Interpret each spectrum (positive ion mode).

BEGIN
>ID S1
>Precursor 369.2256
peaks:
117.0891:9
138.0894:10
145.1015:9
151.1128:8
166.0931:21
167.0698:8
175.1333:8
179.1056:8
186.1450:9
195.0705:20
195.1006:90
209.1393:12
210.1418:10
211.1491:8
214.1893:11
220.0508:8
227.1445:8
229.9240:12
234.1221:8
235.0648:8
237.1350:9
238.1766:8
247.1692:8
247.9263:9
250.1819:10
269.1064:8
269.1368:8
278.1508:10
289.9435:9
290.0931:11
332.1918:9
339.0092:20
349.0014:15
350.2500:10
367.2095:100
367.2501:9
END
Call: Small ions: 151.1128 C10H15O+, 145.1015 C11H13+. Formula: undetermined. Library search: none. It comes off at 4.4 min.

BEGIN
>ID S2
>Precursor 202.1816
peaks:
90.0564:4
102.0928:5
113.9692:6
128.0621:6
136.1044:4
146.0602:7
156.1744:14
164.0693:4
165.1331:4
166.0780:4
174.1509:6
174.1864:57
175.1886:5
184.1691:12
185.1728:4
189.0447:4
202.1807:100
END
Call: Likely formula C11H23NO2 ([M+H]+, ion C11H24NO2+). A better scan would help confirm this. Estimated probability 0.85. It comes off at 4.5 min.
Fragment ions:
  m/z 156.1744 C10H22N+ (CH2O2 lost)
  m/z 174.1864 C10H24NO+ (CO lost)
  m/z 184.1691 C11H22NO+ (H2O lost)
  m/z 202.1807 C11H24NO2+ precursor

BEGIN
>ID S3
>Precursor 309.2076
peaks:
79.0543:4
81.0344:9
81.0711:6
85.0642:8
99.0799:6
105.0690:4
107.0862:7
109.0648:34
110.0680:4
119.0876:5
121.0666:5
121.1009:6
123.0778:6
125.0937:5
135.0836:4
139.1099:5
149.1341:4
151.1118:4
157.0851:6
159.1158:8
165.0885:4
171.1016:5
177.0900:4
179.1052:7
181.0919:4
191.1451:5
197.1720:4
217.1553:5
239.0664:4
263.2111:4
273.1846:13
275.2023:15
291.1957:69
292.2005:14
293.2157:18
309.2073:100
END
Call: Tentative composition C18H29O4+. Estimated probability 0.53. It comes off at 4.4 min.
Fragment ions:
  m/z 79.0543 C6H7+
  m/z 81.0344 C5H5O+
  m/z 85.0642 C5H9O+
  m/z 99.0799 C6H11O+
  m/z 105.0690 C8H9+
  m/z 107.0862 C8H11+
  m/z 109.0648 C7H9O+
  m/z 121.1009 C9H13+ (C9H16O4 lost)
  m/z 151.1118 C10H15O+ (C8H14O3 lost)
  m/z 157.0851 C8H13O3+ (C10H16O lost)
  m/z 171.1016 C9H15O3+ (C9H14O lost)
  m/z 273.1846 C18H25O2+ (2 H2O lost)
  m/z 291.1957 C18H27O3+ (H2O lost)
  m/z 309.2073 C18H29O4+ precursor

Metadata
Source: Homo sapiens
MS platform: maXis
Study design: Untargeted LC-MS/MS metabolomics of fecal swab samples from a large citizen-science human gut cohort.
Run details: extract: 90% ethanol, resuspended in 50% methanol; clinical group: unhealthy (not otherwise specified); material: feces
Dataset: AmericanGut3K dataset
Accession: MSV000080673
